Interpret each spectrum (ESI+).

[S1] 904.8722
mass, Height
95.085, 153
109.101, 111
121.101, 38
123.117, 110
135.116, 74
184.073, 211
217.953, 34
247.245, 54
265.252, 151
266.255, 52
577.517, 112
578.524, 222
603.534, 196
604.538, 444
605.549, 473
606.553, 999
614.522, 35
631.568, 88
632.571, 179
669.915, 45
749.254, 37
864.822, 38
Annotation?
Tentative composition C58H114NO5+. A better scan would help confirm this. Retention 73.3 min.

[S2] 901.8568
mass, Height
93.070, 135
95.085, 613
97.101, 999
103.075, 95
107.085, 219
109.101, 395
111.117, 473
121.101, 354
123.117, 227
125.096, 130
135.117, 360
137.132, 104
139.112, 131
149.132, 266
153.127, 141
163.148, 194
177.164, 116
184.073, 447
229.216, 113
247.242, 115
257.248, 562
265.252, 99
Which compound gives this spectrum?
Low-mass fragments fit 163.148 C12H19+, 153.127 C10H17O+, 149.132 C11H17+, 139.112 C9H15O+, 137.132 C10H17+, 135.117 C10H15+, 125.096 C8H13O+, 123.117 C9H15+, 121.101 C9H13+, 111.117 C8H15+, 109.101 C8H13+, 107.085 C8H11+, 103.075 C5H11O2+, 97.101 C7H13+, 95.085 C7H11+, 93.070 C7H9+. Retention 73.5 min.

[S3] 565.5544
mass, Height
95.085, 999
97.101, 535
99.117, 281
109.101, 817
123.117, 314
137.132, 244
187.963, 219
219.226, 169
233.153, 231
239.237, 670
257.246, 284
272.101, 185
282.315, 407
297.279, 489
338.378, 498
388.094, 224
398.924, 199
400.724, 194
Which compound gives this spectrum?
Tentative formulas, best first: C37H73O3+ (53% of fragment height). Top candidate: [M+H]+ of C37H72O3. Assuming C37H73O3+: fragment formulas: 297.279 C19H37O2+, 239.237 C16H31O+, 137.132 C10H17+, 123.117 C9H15+, 109.101 C8H13+, 99.117 C7H15+, 97.101 C7H13+, 95.085 C7H11+. Retention 73.1 min.

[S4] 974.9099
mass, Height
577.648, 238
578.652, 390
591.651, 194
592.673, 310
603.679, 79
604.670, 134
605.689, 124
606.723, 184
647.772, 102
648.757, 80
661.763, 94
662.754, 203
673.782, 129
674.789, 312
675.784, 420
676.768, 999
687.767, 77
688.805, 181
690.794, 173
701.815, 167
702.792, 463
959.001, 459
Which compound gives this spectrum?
Tentative composition C62H120NO6+. Retention 73.4 min.

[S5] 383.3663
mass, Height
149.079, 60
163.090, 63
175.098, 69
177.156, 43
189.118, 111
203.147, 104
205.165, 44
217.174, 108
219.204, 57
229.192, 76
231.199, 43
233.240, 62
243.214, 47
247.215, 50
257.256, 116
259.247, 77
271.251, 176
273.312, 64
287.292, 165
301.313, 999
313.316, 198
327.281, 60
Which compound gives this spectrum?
Ion formula C28H47+; adduct and structure open. A better scan would help confirm this. Some main peaks are unassigned, so the spectrum may be mixed. Retention 73.7 min.

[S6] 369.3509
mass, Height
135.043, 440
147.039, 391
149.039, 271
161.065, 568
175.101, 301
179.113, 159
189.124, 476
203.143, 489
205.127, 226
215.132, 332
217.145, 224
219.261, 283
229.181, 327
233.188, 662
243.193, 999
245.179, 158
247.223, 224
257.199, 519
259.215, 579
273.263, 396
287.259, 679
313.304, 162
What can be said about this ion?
Ion formula C27H45+; adduct and structure open. A better scan would help confirm this. Some main peaks are unassigned, so the spectrum may be mixed. Retention 73.1 min.

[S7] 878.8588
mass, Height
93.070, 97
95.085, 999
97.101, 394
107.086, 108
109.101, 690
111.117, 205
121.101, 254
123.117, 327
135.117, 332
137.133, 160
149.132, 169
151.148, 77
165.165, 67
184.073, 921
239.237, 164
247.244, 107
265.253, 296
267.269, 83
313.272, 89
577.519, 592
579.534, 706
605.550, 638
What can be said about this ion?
Low-mass fragments fit 151.148 C11H19+, 149.132 C11H17+, 137.133 C10H17+, 135.117 C10H15+, 123.117 C9H15+, 121.101 C9H13+, 111.117 C8H15+, 109.101 C8H13+, 107.086 C8H11+, 97.101 C7H13+, 95.085 C7H11+, 93.070 C7H9+. Retention 73.2 min.

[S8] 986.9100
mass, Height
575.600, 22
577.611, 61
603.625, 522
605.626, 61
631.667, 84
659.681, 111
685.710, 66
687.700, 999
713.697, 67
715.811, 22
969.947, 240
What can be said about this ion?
Tentative composition C63H120NO6+. Retention 73.0 min.
Peaks:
- 687.700 = C47H91O2+

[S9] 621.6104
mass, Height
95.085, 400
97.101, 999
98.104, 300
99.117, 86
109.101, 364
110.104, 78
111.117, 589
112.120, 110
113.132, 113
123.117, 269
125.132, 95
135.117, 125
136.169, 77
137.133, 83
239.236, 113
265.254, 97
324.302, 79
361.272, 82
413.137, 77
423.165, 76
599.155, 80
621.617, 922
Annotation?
Low-mass fragments fit 135.117 C10H15+, 125.132 C9H17+, 123.117 C9H15+, 113.132 C8H17+, 111.117 C8H15+, 109.101 C8H13+, 99.117 C7H15+, 97.101 C7H13+, 95.085 C7H11+. Retention 73.6 min.

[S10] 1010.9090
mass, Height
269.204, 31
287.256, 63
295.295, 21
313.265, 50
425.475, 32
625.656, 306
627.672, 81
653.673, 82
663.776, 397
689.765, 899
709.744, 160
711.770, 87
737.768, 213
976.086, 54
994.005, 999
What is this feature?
Ion formula C65H120NO6+; adduct and structure open. A better scan would help confirm this. Retention 73.1 min.

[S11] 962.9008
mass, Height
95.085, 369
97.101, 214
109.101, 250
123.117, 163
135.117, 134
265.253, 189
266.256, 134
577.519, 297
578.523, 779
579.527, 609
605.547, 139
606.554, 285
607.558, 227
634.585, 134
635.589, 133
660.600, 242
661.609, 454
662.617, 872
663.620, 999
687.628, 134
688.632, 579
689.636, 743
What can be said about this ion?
Tentative composition C61H118NO6+. What was isolated is the M+2 isotope of that ion. Retention 73.0 min.

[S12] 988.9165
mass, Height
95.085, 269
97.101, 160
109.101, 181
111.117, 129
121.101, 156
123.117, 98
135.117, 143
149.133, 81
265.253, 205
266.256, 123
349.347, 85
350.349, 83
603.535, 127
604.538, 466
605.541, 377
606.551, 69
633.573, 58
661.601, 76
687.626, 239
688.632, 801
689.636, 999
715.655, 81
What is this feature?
Tentative composition C63H120NO6+. What was isolated is the M+2 isotope of that ion. Retention 73.1 min.

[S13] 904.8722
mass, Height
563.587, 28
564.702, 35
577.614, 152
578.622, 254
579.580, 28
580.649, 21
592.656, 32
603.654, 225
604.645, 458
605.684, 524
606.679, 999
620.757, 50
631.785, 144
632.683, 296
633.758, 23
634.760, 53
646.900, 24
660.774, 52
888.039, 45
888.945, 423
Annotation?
Tentative composition C58H114NO5+. A better scan would help confirm this. Retention 73.3 min.

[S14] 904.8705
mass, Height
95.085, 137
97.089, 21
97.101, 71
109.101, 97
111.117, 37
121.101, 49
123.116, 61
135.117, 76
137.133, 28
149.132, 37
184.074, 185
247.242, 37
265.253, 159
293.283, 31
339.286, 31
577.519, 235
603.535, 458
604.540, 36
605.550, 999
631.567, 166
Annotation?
Tentative composition C58H114NO5+. Retention 73.3 min.
Peaks:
- 95.085 = C7H11+
- 97.101 = C7H13+
- 109.101 = C8H13+
- 121.101 = C9H13+
- 123.116 = C9H15+
- 135.117 = C10H15+
- 184.074 = C9H12O4+•
- 265.253 = C18H33O+
- 577.519 = C37H69O4+
- 605.550 = C39H73O4+

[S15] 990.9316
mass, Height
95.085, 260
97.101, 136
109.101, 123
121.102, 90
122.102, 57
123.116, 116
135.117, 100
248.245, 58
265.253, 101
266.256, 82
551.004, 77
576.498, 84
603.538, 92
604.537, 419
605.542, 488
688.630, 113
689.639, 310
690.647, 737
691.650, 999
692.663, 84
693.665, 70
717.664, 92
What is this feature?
Low-mass fragments fit 135.117 C10H15+, 123.116 C9H15+, 121.102 C9H13+, 109.101 C8H13+, 97.101 C7H13+, 95.085 C7H11+. Retention 73.8 min.

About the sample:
Organism or sample type: Homo sapiens
Acquired on: LTQ Orbitrap Velos
Sample metadata: method: lipidomics, positive mode; material: Calu-3 2B4 cells; time: 0 hours; treatment: mock infection
Project: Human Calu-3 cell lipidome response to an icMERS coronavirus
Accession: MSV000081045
